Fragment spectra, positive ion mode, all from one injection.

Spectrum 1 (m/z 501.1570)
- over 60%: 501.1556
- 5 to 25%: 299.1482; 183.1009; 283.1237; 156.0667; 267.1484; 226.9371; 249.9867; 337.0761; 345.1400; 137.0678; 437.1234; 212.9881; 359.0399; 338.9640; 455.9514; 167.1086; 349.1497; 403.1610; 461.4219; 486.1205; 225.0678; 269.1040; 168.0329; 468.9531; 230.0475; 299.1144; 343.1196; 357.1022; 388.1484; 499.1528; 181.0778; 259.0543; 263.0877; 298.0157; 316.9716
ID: Ion formula probably C20H30NaO13+. A better scan would help confirm this. Retention 1.5 min.

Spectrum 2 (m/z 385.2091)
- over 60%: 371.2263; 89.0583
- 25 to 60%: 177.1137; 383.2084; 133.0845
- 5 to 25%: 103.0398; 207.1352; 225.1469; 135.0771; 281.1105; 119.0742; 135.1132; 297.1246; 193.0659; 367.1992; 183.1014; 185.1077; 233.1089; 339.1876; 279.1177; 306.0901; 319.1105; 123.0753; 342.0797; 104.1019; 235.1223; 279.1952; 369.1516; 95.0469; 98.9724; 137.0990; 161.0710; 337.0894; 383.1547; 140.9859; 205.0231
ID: Losses from the precursor: H2O to 367.1992. By mass alone: 135.1132 C5H15N2O2+. Retention 2.3 min.

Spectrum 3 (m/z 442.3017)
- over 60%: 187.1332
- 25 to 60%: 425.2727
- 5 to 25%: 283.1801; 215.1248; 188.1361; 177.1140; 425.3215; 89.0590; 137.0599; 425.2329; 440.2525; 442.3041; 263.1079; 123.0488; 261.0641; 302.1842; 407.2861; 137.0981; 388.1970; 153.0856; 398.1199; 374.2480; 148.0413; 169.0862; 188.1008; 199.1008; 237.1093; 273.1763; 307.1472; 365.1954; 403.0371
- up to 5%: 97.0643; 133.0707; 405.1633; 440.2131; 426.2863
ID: Ranked ion formulas (unconfirmed): C20H44NO9+ (37% of fragment height). Top candidate: [M+NH4]+ of C20H40O9. Under C20H44NO9+: fragment formulas: 425.2727 C20H41O9+, 187.1332 C10H19O3+, 169.0862 C9H13O3+, 137.0599 C8H9O2+, 97.0643 C6H9O+, 89.0590 C4H9O2+. Retention 3.3 min.
